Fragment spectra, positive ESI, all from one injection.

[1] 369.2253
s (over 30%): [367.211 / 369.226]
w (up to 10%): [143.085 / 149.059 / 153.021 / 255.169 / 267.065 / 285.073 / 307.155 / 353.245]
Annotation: Tentative composition C18H34NaO6+. A better scan would help confirm this. Observed at 3.9 min.

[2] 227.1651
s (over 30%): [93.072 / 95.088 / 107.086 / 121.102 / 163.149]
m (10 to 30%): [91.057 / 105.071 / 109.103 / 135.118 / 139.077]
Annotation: Ion C13H23O3+, likely [M+H]+ of C13H22O3; structure open. Estimated probability 0.76. Observed at 3.3 min.

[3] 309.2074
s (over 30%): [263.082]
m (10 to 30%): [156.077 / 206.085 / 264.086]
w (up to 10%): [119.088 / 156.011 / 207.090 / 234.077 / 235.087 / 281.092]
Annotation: Tentative composition C18H29O4+. A better scan would help confirm this. Some main peaks are unassigned, so the spectrum may be mixed. Observed at 4.1 min.

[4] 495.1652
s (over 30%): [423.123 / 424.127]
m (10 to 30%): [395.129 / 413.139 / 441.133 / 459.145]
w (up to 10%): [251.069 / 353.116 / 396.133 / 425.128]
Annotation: Assigned ions: 423.123 C27H19O5+, 413.139 C26H21O5+, 395.129 C26H19O4+. Tentative composition C27H27O9+. Estimated probability 0.52. Observed at 3.9 min.

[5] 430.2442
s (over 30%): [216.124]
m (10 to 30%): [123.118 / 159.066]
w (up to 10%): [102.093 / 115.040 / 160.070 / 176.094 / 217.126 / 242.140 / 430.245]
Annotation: Likely COC(=O)CCC(=O)OCCN1C(C)(C)CC(OC(=O)CCC(=O)OC)CC1(C)C (C21H35NO8, [M+H]+). Estimated probability 0.78. Observed at 3.5 min.
Possible structures for C21H35NO8 [M+H]+ (probability): COC(=O)CCC(=O)OCCN1C(C)(C)CC(OC(=O)CCC(=O)OC)CC1(C)C (78%); other (22%)

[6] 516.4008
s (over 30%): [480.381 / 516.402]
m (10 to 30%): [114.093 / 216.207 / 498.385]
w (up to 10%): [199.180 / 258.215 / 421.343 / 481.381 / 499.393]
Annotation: Tentative composition C27H54N3O6+. A better scan would help confirm this. Estimated probability 0.88. Observed at 4.1 min.

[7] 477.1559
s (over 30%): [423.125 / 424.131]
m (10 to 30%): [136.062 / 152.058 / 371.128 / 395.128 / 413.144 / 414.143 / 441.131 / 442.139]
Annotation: Tentative composition C27H25O8+. A better scan would help confirm this. Estimated probability 0.74. Observed at 3.9 min.

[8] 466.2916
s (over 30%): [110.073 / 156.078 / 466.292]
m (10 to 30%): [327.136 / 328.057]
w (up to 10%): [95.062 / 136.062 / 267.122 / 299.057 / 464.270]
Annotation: Tentative composition C24H40N3O6+. A better scan would help confirm this. Estimated probability 0.72. Observed at 3.8 min.

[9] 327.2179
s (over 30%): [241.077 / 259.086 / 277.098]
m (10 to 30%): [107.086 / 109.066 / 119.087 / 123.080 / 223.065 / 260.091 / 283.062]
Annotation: Tentative composition C18H31O5+. A better scan would help confirm this. Some main peaks are unassigned, so the spectrum may be mixed. Observed at 4.0 min.

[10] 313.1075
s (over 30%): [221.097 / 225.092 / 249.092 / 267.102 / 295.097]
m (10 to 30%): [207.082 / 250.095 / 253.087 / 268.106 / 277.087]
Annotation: Ion C18H17O5+, likely [M+H]+ of C18H16O5; structure open. Estimated probability 0.90. Observed at 3.7 min.

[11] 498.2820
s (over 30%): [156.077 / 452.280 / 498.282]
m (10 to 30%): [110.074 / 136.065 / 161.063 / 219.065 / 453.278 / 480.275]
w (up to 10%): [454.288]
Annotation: Mass differences fit H2O to 480.275, CH2O2 to 452.280. Observed at 3.4 min.

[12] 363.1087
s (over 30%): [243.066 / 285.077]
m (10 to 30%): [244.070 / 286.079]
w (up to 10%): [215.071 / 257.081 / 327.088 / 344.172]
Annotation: Ion C18H19O8+, likely [M+H]+ of C18H18O8; structure open. Estimated probability 0.86. Observed at 3.2 min.

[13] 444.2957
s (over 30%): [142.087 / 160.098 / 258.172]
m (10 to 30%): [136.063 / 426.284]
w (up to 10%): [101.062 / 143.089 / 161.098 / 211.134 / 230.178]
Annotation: Tentative composition C23H42NO7+. The call may need more than this one scan. Estimated probability 0.57. Observed at 4.1 min.

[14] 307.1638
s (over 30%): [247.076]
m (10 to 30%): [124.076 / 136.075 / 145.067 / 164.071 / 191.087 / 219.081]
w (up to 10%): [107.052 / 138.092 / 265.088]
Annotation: The ion is C16H23N2O4+. A better scan would help confirm this. Some main peaks are unassigned, so the spectrum may be mixed. Observed at 3.5 min.

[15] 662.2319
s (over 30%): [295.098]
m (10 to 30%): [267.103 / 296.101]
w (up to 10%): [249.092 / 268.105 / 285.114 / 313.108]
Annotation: Ranked ion formulas (unconfirmed): C28H40NO17+, score 0.52. If right, neutral C28H36O17, [M+NH4]+. Observed at 3.7 min.

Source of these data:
Organism or sample type: Ceratotherium simum simum
Acquired on: maXis
Study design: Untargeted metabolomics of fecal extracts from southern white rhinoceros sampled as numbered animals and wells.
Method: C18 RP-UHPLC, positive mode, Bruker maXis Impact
Extract: methanol
Material: feces
Dataset: SD Zoo - TheWilds - Maxis
Repository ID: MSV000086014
